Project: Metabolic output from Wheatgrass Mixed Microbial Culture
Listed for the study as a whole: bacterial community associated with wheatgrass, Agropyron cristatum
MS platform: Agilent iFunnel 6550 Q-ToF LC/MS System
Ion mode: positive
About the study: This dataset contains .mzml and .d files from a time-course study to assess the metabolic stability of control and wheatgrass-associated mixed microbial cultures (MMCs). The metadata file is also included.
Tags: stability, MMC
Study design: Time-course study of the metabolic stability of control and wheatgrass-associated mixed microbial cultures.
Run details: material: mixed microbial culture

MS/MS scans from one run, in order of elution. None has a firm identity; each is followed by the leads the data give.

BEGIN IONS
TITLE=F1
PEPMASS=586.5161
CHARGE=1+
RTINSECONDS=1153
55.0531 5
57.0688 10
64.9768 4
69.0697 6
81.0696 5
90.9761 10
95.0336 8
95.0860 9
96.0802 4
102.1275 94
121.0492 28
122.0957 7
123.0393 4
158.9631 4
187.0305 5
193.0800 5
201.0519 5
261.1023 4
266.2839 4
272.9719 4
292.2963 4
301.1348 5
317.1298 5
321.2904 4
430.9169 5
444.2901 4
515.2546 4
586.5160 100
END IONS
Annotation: Low-mass fragments fit 122.0957 C8H12N+, 102.1275 C6H16N+, 95.0860 C7H11+, 81.0696 C6H9+, 69.0697 C5H9+.

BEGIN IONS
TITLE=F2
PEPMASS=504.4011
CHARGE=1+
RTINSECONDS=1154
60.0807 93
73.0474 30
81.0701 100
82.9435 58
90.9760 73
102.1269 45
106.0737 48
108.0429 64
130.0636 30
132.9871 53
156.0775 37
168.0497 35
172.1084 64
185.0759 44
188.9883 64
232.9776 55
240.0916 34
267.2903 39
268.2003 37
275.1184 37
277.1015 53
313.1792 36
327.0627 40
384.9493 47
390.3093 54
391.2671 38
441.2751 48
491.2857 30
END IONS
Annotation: Low-mass fragments fit 102.1269 C6H16N+, 81.0701 C6H9+, 60.0807 C3H10N+.

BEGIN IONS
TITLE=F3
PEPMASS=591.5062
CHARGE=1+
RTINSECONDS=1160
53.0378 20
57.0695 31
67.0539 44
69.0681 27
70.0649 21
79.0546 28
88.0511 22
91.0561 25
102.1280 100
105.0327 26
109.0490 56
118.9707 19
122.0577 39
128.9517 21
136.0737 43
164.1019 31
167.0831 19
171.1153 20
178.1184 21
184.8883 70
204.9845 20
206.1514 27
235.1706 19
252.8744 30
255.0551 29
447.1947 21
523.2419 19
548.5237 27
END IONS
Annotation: Low-mass fragments fit 109.0490 C3H9O4+, 102.1280 C6H16N+, 79.0546 C6H7+, 70.0649 C4H8N+, 67.0539 C5H7+, 57.0695 C4H9+, 53.0378 C4H5+.

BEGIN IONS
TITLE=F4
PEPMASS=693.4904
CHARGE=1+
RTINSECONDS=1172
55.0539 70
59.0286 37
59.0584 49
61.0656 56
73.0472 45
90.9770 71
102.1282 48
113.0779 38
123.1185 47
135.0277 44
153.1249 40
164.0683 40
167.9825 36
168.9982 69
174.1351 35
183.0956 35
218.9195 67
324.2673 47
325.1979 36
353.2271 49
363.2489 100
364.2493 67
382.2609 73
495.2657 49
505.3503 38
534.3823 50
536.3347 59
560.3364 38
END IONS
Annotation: Low-mass fragments fit 102.1282 C6H16N+, 55.0539 C4H7+.

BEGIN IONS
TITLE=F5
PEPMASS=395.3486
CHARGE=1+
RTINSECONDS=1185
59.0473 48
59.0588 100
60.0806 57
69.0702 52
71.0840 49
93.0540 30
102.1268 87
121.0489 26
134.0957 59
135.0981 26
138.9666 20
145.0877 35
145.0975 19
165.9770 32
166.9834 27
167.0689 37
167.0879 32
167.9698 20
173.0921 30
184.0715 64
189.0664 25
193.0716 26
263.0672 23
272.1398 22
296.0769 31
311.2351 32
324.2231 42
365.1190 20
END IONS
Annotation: Low-mass fragments fit 173.0921 C7H13N2O3+, 134.0957 C9H12N+, 102.1268 C6H16N+, 93.0540 C3H9O3+, 69.0702 C5H9+, 60.0806 C3H10N+.

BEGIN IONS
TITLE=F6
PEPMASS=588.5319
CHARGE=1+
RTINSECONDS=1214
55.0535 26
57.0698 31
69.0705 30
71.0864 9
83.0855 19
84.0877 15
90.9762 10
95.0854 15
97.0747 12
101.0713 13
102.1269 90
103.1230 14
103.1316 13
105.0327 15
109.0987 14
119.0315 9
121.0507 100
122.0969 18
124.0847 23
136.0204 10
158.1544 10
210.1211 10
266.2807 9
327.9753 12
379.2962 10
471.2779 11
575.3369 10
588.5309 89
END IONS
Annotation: Low-mass fragments fit 158.1544 C9H20NO+, 122.0969 C8H12N+, 121.0507 C5H5N4+, 103.1230 C5H15N2+, 102.1269 C6H16N+, 101.0713 C4H9N2O+, 95.0854 C7H11+, 83.0855 C6H11+, 69.0705 C5H9+, 57.0698 C4H9+, 55.0535 C4H7+.

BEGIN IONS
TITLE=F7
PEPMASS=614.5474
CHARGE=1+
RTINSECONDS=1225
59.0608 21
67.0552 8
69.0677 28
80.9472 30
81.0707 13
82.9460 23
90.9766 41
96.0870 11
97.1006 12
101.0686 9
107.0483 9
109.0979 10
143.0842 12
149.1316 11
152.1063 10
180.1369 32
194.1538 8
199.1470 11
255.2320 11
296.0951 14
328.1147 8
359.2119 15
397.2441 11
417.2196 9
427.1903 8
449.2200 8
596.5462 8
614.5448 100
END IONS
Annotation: Low-mass fragments fit 149.1316 C11H17+, 97.1006 C7H13+, 59.0608 C2H7N2+.

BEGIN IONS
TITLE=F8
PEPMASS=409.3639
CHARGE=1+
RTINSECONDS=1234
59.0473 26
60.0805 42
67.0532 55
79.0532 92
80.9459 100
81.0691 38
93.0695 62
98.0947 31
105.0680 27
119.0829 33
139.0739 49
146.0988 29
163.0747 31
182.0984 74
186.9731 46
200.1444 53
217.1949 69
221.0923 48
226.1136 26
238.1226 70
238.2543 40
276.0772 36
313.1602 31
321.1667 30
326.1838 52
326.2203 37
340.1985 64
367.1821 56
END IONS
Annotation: Low-mass fragments fit 93.0695 C7H9+, 81.0691 C6H9+, 60.0805 C3H10N+.

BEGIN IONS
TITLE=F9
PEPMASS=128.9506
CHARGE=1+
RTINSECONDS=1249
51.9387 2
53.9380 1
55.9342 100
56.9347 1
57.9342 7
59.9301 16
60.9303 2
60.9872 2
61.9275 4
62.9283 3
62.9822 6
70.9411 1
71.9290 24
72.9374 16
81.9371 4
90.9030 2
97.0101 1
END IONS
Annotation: Likely inorganic or metal-containing ion. Confidence 0.80.
